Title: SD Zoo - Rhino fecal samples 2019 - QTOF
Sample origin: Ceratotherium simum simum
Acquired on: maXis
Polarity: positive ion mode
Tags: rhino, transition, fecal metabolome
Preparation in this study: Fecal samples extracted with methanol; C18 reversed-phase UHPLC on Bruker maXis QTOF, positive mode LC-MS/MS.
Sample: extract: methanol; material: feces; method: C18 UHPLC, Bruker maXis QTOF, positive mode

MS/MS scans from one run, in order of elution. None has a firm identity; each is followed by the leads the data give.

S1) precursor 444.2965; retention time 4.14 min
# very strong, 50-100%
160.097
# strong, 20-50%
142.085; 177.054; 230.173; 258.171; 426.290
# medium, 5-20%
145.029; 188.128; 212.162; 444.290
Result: The ion is C23H42NO7+. This scan alone may not settle the call. (p = 0.92).
Fragment ions: 258.171 C13H24NO4+ | 230.173 C12H24NO3+ | 212.162 C12H22NO2+ | 188.128 C9H18NO3+ | 177.054 C10H9O3+ | 160.097 C7H14NO3+ | 145.029 C9H5O2+ | 142.085 C7H12NO2+

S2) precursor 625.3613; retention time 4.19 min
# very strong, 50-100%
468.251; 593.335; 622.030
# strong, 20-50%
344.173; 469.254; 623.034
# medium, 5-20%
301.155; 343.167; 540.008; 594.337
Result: Ion C34H49N4O7+, likely [M+H]+ of C34H48N4O7; structure open. (p = 0.93).
Fragment ions: 593.335 C33H45N4O6+ (CH4O lost) | 344.173 C22H22N3O+

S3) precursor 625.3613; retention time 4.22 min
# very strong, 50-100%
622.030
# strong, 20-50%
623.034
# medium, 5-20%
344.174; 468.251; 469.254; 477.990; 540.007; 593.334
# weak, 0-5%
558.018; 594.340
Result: The ion is C34H49N4O7+. This scan alone may not settle the call. Some main peaks are unassigned, so the spectrum may be mixed.

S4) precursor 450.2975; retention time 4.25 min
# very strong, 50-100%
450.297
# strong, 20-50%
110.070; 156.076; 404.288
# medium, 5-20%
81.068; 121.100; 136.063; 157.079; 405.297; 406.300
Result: Ion C24H40N3O5+, likely [M+H]+ of C24H39N3O5; structure open. (p = 0.74).
Fragment ions: 450.297 C24H40N3O5+ precursor | 406.300 C23H40N3O3+ (CO2 lost) | 404.288 C23H38N3O3+ (CH2O2 lost) | 156.076 C6H10N3O2+ | 121.100 C9H13+ | 110.070 C5H8N3+ | 81.068 C6H9+

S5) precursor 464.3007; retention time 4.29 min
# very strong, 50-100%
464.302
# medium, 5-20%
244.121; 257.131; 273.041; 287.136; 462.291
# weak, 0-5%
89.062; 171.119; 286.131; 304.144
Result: Ion formula probably C26H42NO6+. This scan alone may not settle the call.

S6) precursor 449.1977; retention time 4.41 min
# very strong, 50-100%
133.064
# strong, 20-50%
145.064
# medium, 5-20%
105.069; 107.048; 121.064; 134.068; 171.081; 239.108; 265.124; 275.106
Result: Ion C27H29O6+, likely [M+H]+ of C27H28O6; structure open. This scan alone may not settle the call. (p = 0.78).
Fragment ions: 275.106 C19H15O2+ | 239.108 C16H15O2+ | 171.081 C12H11O+ | 145.064 C10H9O+ | 133.064 C9H9O+ | 121.064 C8H9O+ | 107.048 C7H7O+ | 105.069 C8H9+

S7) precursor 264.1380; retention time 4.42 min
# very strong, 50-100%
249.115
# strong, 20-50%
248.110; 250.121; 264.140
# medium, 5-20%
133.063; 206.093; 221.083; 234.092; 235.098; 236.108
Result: Reads as calcium adduct ion (CaC14H24O2+). (p = 0.81)

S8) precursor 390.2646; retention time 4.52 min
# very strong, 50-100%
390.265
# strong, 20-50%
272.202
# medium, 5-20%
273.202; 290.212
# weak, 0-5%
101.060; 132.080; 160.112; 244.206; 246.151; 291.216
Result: Ion C23H36NO4+, likely [M+H]+ of C23H35NO4; structure open. (p = 0.79).
Fragment ions: 290.212 C18H28NO2+ | 273.202 C15H29O4+ | 272.202 C18H26NO+ | 244.206 C17H26N+ | 160.112 C11H14N+ | 132.080 C9H10N+ | 101.060 C5H9O2+

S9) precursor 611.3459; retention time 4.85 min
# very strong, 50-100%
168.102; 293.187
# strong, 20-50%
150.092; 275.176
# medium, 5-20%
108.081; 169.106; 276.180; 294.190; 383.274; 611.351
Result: Ion C33H47N4O7+, likely [M+H]+ of C33H46N4O7; structure open. (p = 0.83).
Fragment ions: 168.102 C9H14NO2+ | 150.092 C9H12NO+ | 108.081 C7H10N+

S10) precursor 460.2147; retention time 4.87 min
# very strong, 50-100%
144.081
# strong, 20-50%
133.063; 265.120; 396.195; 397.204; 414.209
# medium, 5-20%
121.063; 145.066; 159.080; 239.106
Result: Ion formula probably C28H30NO5+. This scan alone may not settle the call. (p = 0.81).
Fragment ions: 396.195 C27H26NO2+ (CH2O2 + H2O lost) | 265.120 C18H17O2+ | 239.106 C16H15O2+ | 159.080 C11H11O+ | 145.066 C10H9O+ | 144.081 C10H10N+ | 133.063 C9H9O+ | 121.063 C8H9O+

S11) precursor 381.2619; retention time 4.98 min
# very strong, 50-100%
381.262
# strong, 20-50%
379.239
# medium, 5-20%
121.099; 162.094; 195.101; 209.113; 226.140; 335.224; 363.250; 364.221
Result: Ion formula probably C23H35F2O2+. This scan alone may not settle the call.

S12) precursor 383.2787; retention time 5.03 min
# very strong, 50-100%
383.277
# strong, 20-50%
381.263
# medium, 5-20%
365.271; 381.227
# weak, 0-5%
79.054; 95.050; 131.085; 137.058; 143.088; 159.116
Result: Ion formula probably C22H39O5+. This scan alone may not settle the call.

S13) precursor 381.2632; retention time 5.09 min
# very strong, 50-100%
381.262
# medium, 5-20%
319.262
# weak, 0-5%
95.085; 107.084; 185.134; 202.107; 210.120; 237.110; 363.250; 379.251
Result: Ion formula probably C20H38NaO5+. This scan alone may not settle the call. (p = 0.70).
Fragment ions: 381.262 C20H38NaO5+ precursor | 363.250 C20H36NaO4+ (H2O lost) | 319.262 C19H36NaO2+ (CH2O3 lost) | 237.110 C11H18NaO4+ | 107.084 C8H11+ | 95.085 C7H11+

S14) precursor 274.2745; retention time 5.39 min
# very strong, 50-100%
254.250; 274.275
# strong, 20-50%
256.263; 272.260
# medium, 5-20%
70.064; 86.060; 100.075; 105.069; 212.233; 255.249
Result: The ion is C16H36NO2+.

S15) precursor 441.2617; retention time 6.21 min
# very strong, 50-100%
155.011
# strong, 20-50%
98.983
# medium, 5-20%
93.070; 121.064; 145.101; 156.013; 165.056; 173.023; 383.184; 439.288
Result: Ion formula probably C20H42O8P+.

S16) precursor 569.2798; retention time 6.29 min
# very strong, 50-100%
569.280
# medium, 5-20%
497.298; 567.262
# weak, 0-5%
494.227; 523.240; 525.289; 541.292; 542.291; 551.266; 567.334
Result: Losses from the precursor: H2O to 551.266, CO2 to 525.289, C2H6O to 523.240. Candidate ion formulas, none certain: C29H42N2NaO8+ 0.24.

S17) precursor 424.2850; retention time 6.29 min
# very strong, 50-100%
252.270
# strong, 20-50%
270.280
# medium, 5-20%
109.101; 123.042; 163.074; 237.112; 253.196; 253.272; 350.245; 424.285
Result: Ion C20H43NO6P+, likely [M+H]+ of C20H42NO6P; structure open. (p = 0.85).
Fragment ions: 350.245 C17H37NO4P+ (C3H6O2 lost) | 270.280 C17H36NO+ | 252.270 C17H34N+ | 163.074 C10H11O2+ | 123.042 C7H7O2+ | 109.101 C8H13+

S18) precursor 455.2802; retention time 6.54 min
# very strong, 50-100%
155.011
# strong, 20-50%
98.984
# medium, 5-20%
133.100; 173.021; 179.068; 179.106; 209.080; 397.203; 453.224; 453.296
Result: Ion formula probably C21H44O8P+.

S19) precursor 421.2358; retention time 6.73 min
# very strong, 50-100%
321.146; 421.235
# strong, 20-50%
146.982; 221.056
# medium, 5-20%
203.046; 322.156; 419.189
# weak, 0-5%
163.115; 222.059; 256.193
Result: The ion is C18H39NaO7P+.

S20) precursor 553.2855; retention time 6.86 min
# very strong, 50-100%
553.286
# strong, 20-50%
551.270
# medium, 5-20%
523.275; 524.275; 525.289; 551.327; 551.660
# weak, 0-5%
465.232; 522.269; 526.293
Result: Losses from the precursor: CO to 525.289, CH2O to 523.275.

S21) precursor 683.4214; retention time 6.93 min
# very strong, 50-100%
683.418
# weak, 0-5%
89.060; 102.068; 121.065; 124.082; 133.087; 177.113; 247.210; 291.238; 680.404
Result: Fragments with one fitting formula: 89.060 C4H9O2+. Commonly read as 89.060 (polyethylene glycol unit), though other structures fit.

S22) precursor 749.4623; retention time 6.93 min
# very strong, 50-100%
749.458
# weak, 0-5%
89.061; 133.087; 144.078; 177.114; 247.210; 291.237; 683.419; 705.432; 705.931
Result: Fragments with one fitting formula: 89.061 C4H9O2+. Commonly read as 89.061 (polyethylene glycol unit), though other structures fit.

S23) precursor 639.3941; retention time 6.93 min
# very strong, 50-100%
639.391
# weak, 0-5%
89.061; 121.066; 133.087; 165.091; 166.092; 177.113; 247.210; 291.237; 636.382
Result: Fragments with one fitting formula: 89.061 C4H9O2+. Commonly read as 89.061 (polyethylene glycol unit), though other structures fit.

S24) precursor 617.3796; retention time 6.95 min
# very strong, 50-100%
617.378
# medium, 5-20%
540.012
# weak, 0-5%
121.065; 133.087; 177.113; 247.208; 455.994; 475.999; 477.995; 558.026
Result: Unknown.

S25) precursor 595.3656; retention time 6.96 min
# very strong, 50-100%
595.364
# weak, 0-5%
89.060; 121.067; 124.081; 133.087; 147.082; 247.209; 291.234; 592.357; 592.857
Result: Fragments with one fitting formula: 89.060 C4H9O2+. Commonly read as 89.060 (polyethylene glycol unit), though other structures fit.

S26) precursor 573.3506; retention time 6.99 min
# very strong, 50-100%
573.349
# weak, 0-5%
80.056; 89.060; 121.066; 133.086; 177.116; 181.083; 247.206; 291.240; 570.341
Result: Fragments with one fitting formula: 89.060 C4H9O2+. Commonly read as 89.060 (polyethylene glycol unit), though other structures fit.

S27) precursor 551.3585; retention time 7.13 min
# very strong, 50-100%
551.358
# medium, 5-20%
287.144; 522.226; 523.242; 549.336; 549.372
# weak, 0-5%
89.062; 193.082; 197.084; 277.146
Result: Ion formula probably C29H52NaO8+. This scan alone may not settle the call.

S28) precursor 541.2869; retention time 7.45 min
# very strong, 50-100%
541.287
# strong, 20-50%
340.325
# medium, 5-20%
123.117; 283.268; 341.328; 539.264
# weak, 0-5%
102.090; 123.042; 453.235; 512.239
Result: Fragments with one fitting formula: 123.117 C9H15+.

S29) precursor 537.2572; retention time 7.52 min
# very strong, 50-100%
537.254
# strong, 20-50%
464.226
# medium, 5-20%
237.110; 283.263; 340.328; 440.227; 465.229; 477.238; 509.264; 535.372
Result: Losses from the precursor: CO to 509.264, C2H4O2 to 477.238.

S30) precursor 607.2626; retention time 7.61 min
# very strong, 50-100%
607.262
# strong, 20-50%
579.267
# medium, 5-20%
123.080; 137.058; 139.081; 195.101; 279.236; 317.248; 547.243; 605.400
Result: Losses from the precursor: CO to 579.267, C2H4O2 to 547.243.

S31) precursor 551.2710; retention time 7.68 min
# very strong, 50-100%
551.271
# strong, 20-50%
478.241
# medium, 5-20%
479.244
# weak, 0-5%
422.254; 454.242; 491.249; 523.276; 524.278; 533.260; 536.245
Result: Losses from the precursor: H2O to 533.260, CO to 523.276. Candidate ion formulas, none certain: C31H39N2O7+ 0.30.

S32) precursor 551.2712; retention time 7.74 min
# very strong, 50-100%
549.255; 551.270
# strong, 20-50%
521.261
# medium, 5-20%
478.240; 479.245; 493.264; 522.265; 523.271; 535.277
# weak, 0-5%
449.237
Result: Losses from the precursor: CH2O to 521.261. Candidate ion formulas, none certain: C31H39N2O7+ 0.11.

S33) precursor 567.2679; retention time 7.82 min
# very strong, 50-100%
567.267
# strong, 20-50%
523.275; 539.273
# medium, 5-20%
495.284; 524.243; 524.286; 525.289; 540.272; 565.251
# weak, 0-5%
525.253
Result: Losses from the precursor: CO to 539.273, C2H2O to 525.253, CO2 to 523.275. Candidate ion formulas, none certain: C27H45NaO9P+ 0.47; C31H39N2O8+ 0.46.

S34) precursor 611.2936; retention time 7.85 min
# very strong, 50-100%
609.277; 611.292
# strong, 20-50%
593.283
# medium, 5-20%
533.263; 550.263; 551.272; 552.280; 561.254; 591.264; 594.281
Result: Losses from the precursor: H2O to 593.283, C2H4O2 to 551.272. Candidate ion formulas, none certain: C33H43N2O9+ 0.18.
